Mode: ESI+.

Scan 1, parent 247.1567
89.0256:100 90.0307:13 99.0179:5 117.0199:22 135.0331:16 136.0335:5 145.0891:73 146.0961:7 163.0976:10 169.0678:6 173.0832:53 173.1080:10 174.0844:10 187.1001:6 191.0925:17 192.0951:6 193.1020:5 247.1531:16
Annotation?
Likely dibutyl (s)-malate, CCCCOC(=O)CC(O)C(=O)OCCCC (C12H22O5, [M+H]+). RT = 289 s.
Candidates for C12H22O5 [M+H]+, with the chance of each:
0.71 dibutyl (s)-malate, CCCCOC(=O)CC(O)C(=O)OCCCC
0.29 none of these
Peaks:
m/z 89.0256 C3H5O3+
m/z 117.0199 C4H5O4+
m/z 163.0976 C7H15O4+ (C5H8O lost)
m/z 173.0832 C8H13O4+ (C4H10O lost)
m/z 187.1001 C9H15O4+ (C3H8O lost)
m/z 191.0925 C8H15O5+ (C4H8 lost)

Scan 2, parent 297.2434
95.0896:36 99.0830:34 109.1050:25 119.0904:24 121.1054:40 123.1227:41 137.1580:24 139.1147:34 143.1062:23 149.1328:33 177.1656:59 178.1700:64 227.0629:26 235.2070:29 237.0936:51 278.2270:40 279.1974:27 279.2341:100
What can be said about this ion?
Tentative composition C18H33O3+. Much of the strong signal is not assigned to this ion. RT = 290 s

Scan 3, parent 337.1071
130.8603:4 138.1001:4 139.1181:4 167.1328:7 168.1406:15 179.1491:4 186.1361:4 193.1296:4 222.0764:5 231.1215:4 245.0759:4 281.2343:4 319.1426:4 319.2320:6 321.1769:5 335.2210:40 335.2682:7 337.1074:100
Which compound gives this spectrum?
Tentative composition C18H18NaO5+. This ion alone may not settle the call. RT = 291 s

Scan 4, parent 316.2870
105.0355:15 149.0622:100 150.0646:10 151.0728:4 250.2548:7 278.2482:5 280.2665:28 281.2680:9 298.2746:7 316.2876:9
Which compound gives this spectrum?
Likely formula C18H37NO3 ([M+H]+, ion C18H38NO3+). Much of the strong signal is not assigned to this ion. RT = 292 s

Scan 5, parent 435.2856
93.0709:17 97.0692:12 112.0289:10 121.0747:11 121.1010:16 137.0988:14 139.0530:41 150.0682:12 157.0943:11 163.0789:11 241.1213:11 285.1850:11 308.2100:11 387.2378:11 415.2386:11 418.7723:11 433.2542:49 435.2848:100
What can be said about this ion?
Low-mass fragments fit 137.0988 C9H13O+, 93.0709 C7H9+. RT = 292 s

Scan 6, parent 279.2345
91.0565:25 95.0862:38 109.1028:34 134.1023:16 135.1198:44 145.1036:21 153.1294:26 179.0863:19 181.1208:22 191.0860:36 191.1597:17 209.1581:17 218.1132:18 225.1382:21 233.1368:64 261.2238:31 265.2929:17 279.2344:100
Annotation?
Tentative composition C18H31O2+. RT = 294 s

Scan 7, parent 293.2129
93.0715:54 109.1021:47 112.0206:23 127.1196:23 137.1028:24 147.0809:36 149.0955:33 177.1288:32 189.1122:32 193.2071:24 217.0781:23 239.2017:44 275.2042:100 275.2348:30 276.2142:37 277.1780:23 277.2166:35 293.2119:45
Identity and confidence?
Tentative composition C18H29O3+. RT = 295 s

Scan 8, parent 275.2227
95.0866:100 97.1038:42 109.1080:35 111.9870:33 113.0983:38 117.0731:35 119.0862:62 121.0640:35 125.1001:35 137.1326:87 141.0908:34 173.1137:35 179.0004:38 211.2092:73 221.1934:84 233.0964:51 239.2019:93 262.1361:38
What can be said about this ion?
Tentative composition C15H31O4+. RT = 300 s

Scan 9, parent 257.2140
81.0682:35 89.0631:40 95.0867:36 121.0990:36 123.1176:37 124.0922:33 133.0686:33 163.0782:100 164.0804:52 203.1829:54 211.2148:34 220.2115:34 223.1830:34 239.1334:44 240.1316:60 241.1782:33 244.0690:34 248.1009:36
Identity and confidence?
Tentative composition C15H29O3+. A better scan would help confirm this. Much of the strong signal is not assigned to this ion. RT = 300 s

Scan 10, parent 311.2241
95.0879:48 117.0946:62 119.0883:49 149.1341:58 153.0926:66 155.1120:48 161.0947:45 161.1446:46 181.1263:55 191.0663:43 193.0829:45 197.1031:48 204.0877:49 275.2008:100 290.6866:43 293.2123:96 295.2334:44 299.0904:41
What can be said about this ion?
Tentative composition C18H31O4+. Much of the strong signal is not assigned to this ion. RT = 302 s

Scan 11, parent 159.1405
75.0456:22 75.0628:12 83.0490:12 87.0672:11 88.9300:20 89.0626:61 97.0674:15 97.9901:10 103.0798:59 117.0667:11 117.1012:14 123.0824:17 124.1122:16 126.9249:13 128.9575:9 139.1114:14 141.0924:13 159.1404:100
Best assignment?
Tentative composition C9H19O2+. A better scan would help confirm this. Much of the strong signal is not assigned to this ion. RT = 304 s

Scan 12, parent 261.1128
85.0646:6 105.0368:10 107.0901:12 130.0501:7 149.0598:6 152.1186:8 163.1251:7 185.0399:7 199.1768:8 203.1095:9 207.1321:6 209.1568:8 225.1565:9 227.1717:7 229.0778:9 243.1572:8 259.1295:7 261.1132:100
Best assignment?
Tentative composition C13H18NaO4+. This ion alone may not settle the call. RT = 305 s

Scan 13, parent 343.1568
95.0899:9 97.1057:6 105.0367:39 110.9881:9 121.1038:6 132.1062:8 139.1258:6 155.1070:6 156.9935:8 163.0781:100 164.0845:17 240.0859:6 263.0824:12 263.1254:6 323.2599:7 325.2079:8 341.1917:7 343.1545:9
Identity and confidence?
Tentatively Di(propylene glycol) dibenzoate, CC(COCC(C)OC(=O)c1ccccc1)OC(=O)c1ccccc1 (C20H22O5, [M+H]+). Class: Benzene and substituted derivatives. RT = 305 s.
Candidates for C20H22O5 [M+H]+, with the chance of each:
0.54 Di(propylene glycol) dibenzoate, CC(COCC(C)OC(=O)c1ccccc1)OC(=O)c1ccccc1
0.08 2-(2-benzoyloxypropoxy)propyl benzoate, CC(COC(=O)c1ccccc1)OCC(C)OC(=O)c1ccccc1
0.07 3-(3-benzoyloxypropoxy)propyl benzoate, O=C(OCCCOCCCOC(=O)c1ccccc1)c1ccccc1
0.31 none of these
Peaks:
m/z 121.1038 C9H13+
m/z 155.1070 C9H15O2+
m/z 163.0781 C10H11O2+
m/z 343.1545 C20H23O5+ precursor

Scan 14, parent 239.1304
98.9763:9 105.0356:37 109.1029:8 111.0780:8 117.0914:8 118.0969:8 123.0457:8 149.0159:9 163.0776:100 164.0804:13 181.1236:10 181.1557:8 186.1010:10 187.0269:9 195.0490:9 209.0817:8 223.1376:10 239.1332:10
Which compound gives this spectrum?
Tentative composition C13H19O4+. RT = 309 s.
Candidates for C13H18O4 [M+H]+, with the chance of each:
0.37 1-(2-hydroxypropoxy)propan-2-yl benzoate, CC(O)COCC(C)OC(=O)c1ccccc1
0.63 none of these
Peaks:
m/z 105.0356 C7H5O+
m/z 109.1029 C8H13+
m/z 117.0914 C6H13O2+
m/z 123.0457 C7H7O2+
m/z 163.0776 C10H11O2+ (C3H8O2 lost)
m/z 181.1236 C11H17O2+ (C2H2O2 lost)
m/z 209.0817 C11H13O4+ (C2H6 lost)

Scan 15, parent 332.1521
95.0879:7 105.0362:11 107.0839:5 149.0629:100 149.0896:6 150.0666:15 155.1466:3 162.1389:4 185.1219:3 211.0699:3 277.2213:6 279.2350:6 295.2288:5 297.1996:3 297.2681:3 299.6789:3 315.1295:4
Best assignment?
Tentative composition C18H22NO5+. A better scan would help confirm this. Much of the strong signal is not assigned to this ion. RT = 312 s

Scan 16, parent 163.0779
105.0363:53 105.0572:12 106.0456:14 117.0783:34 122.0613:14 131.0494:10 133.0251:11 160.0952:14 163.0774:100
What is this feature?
Tentative composition C10H11O2+. A better scan would help confirm this. Much of the strong signal is not assigned to this ion. RT = 312 s

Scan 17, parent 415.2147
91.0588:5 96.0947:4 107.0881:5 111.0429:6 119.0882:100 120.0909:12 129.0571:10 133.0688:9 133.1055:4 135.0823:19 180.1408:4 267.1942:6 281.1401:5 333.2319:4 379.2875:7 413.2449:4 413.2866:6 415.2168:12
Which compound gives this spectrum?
Tentative composition C22H32NaO6+. RT = 313 s.
Peaks:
m/z 107.0881 C8H11+
m/z 111.0429 C4H8NaO2+
m/z 119.0882 C9H11+
m/z 129.0571 C6H9O3+
m/z 135.0823 C9H11O+
m/z 267.1942 C14H28NaO3+
m/z 415.2168 C22H32NaO6+ precursor

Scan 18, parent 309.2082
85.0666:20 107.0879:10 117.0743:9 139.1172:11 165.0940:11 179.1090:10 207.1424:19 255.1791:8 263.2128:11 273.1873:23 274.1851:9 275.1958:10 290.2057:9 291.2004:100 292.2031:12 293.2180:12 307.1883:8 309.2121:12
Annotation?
Tentative composition C18H29O4+. RT = 315 s.
Peaks:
m/z 85.0666 C5H9O+
m/z 107.0879 C8H11+
m/z 165.0940 C10H13O2+
m/z 179.1090 C11H15O2+
m/z 255.1791 C18H23O+ (3 H2O lost)
m/z 273.1873 C18H25O2+ (2 H2O lost)
m/z 291.2004 C18H27O3+ (H2O lost)
m/z 309.2121 C18H29O4+ precursor

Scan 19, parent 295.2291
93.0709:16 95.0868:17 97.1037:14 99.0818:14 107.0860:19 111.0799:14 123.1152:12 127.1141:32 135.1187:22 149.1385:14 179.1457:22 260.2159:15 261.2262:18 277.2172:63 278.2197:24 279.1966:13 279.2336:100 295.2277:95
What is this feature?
Ion formula C18H31O3+; adduct and structure open. RT = 319 s.
Peaks:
m/z 93.0709 C7H9+
m/z 95.0868 C7H11+
m/z 97.1037 C7H13+
m/z 99.0818 C6H11O+
m/z 107.0860 C8H11+
m/z 111.0799 C7H11O+
m/z 127.1141 C8H15O+
m/z 135.1187 C10H15+
m/z 179.1457 C12H19O+
m/z 277.2172 C18H29O2+ (H2O lost)
m/z 279.1966 C17H27O3+ (CH4 lost)
m/z 295.2277 C18H31O3+ precursor

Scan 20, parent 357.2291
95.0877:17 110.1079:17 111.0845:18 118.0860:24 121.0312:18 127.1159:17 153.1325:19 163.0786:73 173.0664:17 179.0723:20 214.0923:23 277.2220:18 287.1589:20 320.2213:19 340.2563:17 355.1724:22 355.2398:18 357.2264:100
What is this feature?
Low-mass fragments fit 118.0860 C5H12NO2+, 95.0877 C7H11+. RT = 321 s

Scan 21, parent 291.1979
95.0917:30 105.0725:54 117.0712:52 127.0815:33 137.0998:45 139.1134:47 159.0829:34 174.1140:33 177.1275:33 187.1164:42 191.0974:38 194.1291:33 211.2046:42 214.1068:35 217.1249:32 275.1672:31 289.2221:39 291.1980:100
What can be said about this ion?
Tentative composition C18H27O3+. RT = 321 s

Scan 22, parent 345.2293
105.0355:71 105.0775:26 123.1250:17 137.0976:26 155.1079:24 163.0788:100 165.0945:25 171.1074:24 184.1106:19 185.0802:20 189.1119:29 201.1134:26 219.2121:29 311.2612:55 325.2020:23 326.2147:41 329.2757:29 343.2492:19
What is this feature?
Tentative composition C18H33O6+. The call may need more than this one scan. Much of the strong signal is not assigned to this ion. RT = 322 s

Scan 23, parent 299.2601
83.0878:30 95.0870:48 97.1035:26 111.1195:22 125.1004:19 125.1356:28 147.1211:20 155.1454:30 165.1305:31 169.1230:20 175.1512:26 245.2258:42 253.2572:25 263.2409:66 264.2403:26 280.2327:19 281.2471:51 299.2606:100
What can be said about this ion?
Ion formula C18H35O3+; adduct and structure open. RT = 330 s

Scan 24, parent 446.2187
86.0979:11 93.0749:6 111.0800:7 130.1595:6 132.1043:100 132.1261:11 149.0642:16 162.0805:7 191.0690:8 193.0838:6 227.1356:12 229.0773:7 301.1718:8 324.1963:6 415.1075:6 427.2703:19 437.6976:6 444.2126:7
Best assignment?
Low-mass fragments fit 132.1043 C6H14NO2+, 130.1595 C8H20N+, 86.0979 C5H12N+. RT = 332 s

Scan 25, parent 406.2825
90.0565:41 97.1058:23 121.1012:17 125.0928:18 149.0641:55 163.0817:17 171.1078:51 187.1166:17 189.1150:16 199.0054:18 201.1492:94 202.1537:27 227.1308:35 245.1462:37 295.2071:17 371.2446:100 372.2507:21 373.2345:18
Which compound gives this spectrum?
Neutral losses: H2O + NH3 to 371.2446. Low-mass fragments fit 90.0565 C3H8NO2+. RT = 335 s

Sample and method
Species: Homo sapiens
Acquired on: maXis
Preparation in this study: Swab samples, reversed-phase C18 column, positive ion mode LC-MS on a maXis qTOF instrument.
Method: C18 column, positive mode, maXis
Material: skin swab, navel
Dataset: Surferbiome Morocco
Tags: surferbiome, americangut
